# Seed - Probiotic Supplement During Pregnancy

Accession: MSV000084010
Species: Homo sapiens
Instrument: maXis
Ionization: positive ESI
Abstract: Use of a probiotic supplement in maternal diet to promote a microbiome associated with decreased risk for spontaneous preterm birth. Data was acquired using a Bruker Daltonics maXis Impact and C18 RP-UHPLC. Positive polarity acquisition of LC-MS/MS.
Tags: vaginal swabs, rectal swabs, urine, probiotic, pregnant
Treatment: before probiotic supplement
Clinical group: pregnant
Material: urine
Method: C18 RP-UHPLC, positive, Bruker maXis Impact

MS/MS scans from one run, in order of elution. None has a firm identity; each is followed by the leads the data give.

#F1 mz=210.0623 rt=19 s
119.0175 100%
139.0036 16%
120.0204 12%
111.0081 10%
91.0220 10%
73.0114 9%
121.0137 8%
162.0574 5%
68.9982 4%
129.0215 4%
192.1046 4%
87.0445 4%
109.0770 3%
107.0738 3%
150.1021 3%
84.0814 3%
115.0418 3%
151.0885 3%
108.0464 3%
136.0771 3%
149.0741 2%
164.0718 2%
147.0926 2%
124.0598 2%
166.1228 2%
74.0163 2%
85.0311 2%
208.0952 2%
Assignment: Ranked ion formulas (unconfirmed): C7H16NO2S2+ (47% of fragment height). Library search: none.

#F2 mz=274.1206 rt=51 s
110.0721 100% C5H8N3+ (C9H8O3 lost)
156.0768 23%
91.0546 17% C7H7+ (C7H9N3O3 lost)
185.1265 13%
167.1184 10%
84.0837 7%
185.0164 6%
171.0352 4%
141.0017 4%
207.0628 4%
130.0609 4%
Assignment: Tentatively O=C(Cc1ccccc1)NC(Cc1cnc[nH]1)C(=O)O (C14H15N3O3, [M+H]+). Likely class: Carboxylic acids and derivatives. This scan alone may not settle the call. Estimated probability 0.59.
Structure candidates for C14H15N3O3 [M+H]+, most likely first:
  O=C(Cc1ccccc1)NC(Cc1cnc[nH]1)C(=O)O 0.59
  none of these 0.41

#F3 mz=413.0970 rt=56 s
218.0440 100% C9H9NNaO4+ (C9H9NO4 lost)
219.0495 14%
237.0760 12% C10H14NaO5+ (C8H4N2O3 lost)
241.1129 10% C15H15NO2+•
236.0580 8% C11H10NO5+ (C7H8NNaO3 lost)
222.1610 7%
234.0073 7%
239.0876 6%
218.0851 6%
181.0870 6% C10H13O3+
135.0829 6%
121.0286 6% C7H5O2+
206.0129 5%
240.1699 5%
Assignment: Tentatively m-Hydroxyhippuric acid, O=C(O)CNC(=O)c1cccc(O)c1 or a related isomer (C9H9NO4, [2M+Na]+). This ion alone may not settle the call. Estimated probability 0.64.

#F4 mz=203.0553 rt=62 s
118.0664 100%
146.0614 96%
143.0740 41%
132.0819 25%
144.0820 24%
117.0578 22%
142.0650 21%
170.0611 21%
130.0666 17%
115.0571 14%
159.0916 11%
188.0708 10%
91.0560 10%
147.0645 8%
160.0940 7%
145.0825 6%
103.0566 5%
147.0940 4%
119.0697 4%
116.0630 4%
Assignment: Ion formula C7H8N4NaO2+; adduct and structure open. This ion alone may not settle the call. Much of the strong signal is not assigned to this ion.

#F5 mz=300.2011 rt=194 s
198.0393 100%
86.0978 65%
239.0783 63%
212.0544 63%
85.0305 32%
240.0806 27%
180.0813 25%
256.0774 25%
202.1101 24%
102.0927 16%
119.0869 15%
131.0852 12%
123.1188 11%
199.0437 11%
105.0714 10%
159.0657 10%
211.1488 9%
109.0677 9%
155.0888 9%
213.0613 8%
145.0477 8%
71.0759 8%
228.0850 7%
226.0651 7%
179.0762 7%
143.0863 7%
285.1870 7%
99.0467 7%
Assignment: By mass alone: 123.1188 C9H15+, 86.0978 C5H12N+. Often a marker: 86.0978 (leucine or isoleucine immonium); isomers are possible. No confident formula. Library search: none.

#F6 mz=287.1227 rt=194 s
199.0461 100% C12H9NS+•
198.0386 90% C12H8NS+ (C4H11NO lost)
213.0616 49% C13H11NS+•
216.0491 42% C12H10NOS+ (C4H9N lost)
239.0771 40% C15H13NS+•
287.1226 36% precursor
212.0537 34% C13H10NS+ (C3H9NO lost)
180.0829 29% C13H10N+ (C3H9NOS lost)
72.0821 24% C4H10N+
200.0487 16%
256.0805 12% C15H14NOS+ (CH5N lost)
240.0808 7%
217.0508 7%
214.0638 7%
226.0707 6% C14H12NS+ (C2H7NO lost)
186.0382 5% C11H8NS+ (C5H11NO lost)
183.1195 5% C14H15+ (C2H4N2OS lost)
131.0869 4% C10H11+ (C6H8N2OS lost)
201.0426 4%
157.1026 4%
85.0294 4%
181.0875 4%
145.1024 4%
179.0762 3%
239.1793 3%
208.1144 3%
197.1307 3%
238.0698 3%
Assignment: Best ion formula, uncertain: C16H19N2OS+. Likely class: Benzothiazines. Estimated probability 0.59.
Structure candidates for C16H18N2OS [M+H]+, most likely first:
  N-methyl-1-(5-oxophenothiazin-10-yl)propan-2-amine, CNC(C)CN1c2ccccc2S(=O)c2ccccc21 0.45
  none of these 0.55

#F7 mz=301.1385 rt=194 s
301.1385 100% precursor
86.0982 99% C5H12N+
198.0392 80% C12H8NS+ (C5H13NO lost)
239.0779 62% C15H13NS+•
212.0539 50% C13H10NS+ (C4H11NO lost)
256.0810 33% C15H14NOS+ (C2H7N lost)
180.0818 27% C13H10N+ (C4H11NOS lost)
199.0418 15%
226.0714 14% C14H12NS+ (C3H9NO lost)
240.0797 14%
213.0594 13%
85.0293 11%
241.0742 8%
119.0849 8%
143.0870 7% C11H11+ (C6H10N2OS lost)
214.0334 7% C12H8NOS+ (C5H13N lost)
186.0413 7%
71.0744 6%
144.1031 6%
181.0844 6%
169.1018 5% C13H13+ (C4H8N2OS lost)
208.1148 5% C15H14N+ (C2H7NOS lost)
202.1106 5%
145.0505 5%
223.0445 5%
193.0902 5%
123.1183 5% C9H15+ (C8H6N2OS lost)
211.1491 4% C16H19+ (CH2N2OS lost)
Assignment: Tentatively Promethazine sulfoxide, CC(CN1c2ccccc2S(=O)c2ccccc21)N(C)C (C17H20N2OS, [M+H]+). Likely class: Benzothiazines. Estimated probability 0.63.
Structure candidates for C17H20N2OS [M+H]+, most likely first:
  Promethazine sulfoxide, CC(CN1c2ccccc2S(=O)c2ccccc21)N(C)C 0.63
  none of these 0.37

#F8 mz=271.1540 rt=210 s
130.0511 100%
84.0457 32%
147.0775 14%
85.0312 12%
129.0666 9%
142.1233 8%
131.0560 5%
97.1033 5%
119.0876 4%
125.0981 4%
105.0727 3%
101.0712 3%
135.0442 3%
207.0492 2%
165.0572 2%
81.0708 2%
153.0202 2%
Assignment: By mass alone: 84.0457 C4H6NO+. Often a marker: 84.0457 (glutamate or glutamine fragment); isomers are possible. No confident formula. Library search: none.

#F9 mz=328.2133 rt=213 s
167.1081 100% C10H15O2+ (C7H15NO3 lost)
328.2114 45% precursor
107.0872 22% C8H11+
85.0301 16% C4H5O2+
139.1125 16% C9H15O+ (C8H15NO4 lost)
149.0983 14% C10H13O+ (C7H17NO4 lost)
168.1110 13%
121.1026 13% C9H13+
144.1030 12% C7H14NO2+ (C10H16O3 lost)
125.0969 10% C8H13O+
135.1177 9% C10H15+ (C7H15NO5 lost)
93.0723 7%
97.1015 6% C7H13+
83.0493 6% C5H7O+
141.0188 5% C6H5O4+ (C11H25NO lost)
79.0531 5%
269.1394 4% C14H21O5+ (C3H9N lost)
140.0693 4%
145.0512 4%
123.1181 4%
147.1184 3%
97.0670 3%
131.0861 3%
123.0817 3%
293.1367 3%
201.1265 3%
81.0705 3%
105.0707 3%
Assignment: Ion formula C17H30NO5+; adduct and structure open. This scan alone may not settle the call. Estimated probability 0.95.

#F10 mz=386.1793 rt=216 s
149.1338 100%
135.1192 34%
195.1411 16%
107.0872 16%
133.1022 15% C10H13+
209.1187 15% C12H17O3+ (C10H8FNO lost)
121.1013 13% C9H13+
109.1030 12% C8H13+
167.1447 11% C11H19O+
93.0717 11%
99.0814 10% C6H11O+
81.0716 10% C6H9+
177.1291 9%
210.1480 8%
147.1176 7% C11H15+
141.0177 7%
159.0336 6%
159.1189 6%
71.0863 6% C5H11+
180.1382 6%
85.1037 5%
151.1146 5% C7H16FO2+
111.0772 5%
109.0658 5%
131.0874 5%
217.0362 5%
79.0565 4% C3H8FO+
Assignment: Best ion formula, uncertain: C22H25FNO4+. Estimated probability 0.53.

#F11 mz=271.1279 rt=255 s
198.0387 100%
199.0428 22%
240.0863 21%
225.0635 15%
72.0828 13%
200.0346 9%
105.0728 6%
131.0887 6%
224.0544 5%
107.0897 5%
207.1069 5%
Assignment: Mass differences fit CH5N to 240.0863. Ranked ion formulas (unconfirmed): C16H19N2S+ (50% of fragment height). Top candidate: [M+H]+ of C16H18N2S. Under C16H19N2S+: assigned ions: 240.0863 C15H14NS+, 198.0387 C12H8NS+. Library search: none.

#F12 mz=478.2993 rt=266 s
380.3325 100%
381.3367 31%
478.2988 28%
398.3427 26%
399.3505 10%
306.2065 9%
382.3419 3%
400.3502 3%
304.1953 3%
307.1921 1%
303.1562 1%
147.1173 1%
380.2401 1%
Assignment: Best ion formula, uncertain: C27H44NO4S+.

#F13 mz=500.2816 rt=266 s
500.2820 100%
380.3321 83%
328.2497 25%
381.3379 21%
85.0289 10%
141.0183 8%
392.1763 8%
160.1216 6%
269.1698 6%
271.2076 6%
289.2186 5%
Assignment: By mass alone: 85.0289 C4H5O2+. Ranked ion formulas (unconfirmed): C24H42N3O6S+ (80% of fragment height). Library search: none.

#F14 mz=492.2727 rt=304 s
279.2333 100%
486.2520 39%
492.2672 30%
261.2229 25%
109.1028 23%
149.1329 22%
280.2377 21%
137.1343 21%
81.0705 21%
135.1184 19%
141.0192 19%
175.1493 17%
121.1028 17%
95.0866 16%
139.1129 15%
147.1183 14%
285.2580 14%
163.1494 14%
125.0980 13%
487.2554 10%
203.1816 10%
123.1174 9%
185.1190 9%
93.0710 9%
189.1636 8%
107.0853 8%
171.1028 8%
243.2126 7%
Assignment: By mass alone: 163.1494 C12H19+, 147.1183 C11H15+, 137.1343 C10H17+, 135.1184 C10H15+, 125.0980 C8H13O+, 123.1174 C9H15+, 121.1028 C9H13+, 109.1028 C8H13+, 95.0866 C7H11+, 93.0710 C7H9+, 81.0705 C6H9+. No confident formula. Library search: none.

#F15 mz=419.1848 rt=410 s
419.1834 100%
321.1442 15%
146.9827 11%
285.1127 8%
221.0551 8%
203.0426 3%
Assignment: Ranked ion formulas (unconfirmed): C22H31N2O2S2+ (100% of fragment height). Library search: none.

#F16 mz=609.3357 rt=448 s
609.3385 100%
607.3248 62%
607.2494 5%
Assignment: Best ion formula, uncertain: C34H48NaO8+. What was isolated is the M+2 isotope of that ion. Estimated probability 0.57.

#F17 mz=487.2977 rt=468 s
375.1739 100% C21H28O4P+ (C8H16 lost)
319.1117 78% C17H20O4P+ (C12H24 lost)
263.0469 37%
376.1768 27%
485.1135 19%
320.1154 14%
431.2350 9%
377.1788 5%
264.0542 4%
432.2360 4%
393.1837 4%
321.1180 3%
265.0532 3%
337.1152 2%
375.1051 2%
Assignment: C29H44O4P+; most likely C29H43O4P as [M+H]+. No structure assigned. This scan alone may not settle the call. Estimated probability 0.84.
Structure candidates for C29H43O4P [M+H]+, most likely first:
  CC(C)(C)c1cc2c(c(C(C)(C)C)c1)OP(=O)(O)Oc1c(cc(C(C)(C)C)cc1C(C)(C)C)C2 0.43
  CC(C)(C)c1ccc2c(C(C)(C)C)c1Cc1c(C(C)(C)C)ccc(c1C(C)(C)C)OP(=O)(O)O2 0.03
  COP1(=O)Oc2c(cc(C(C)(C)C)cc2C(C)(C)C)-c2cc(C(C)(C)C)cc(C(C)(C)C)c2O1 0.03
  CC(C)(C)c1cc2c(c(C(C)(C)C)c1)Cc1c(cc(C(C)(C)C)cc1C(C)(C)C)OP(=O)(O)O2 0.03
  none of these 0.48
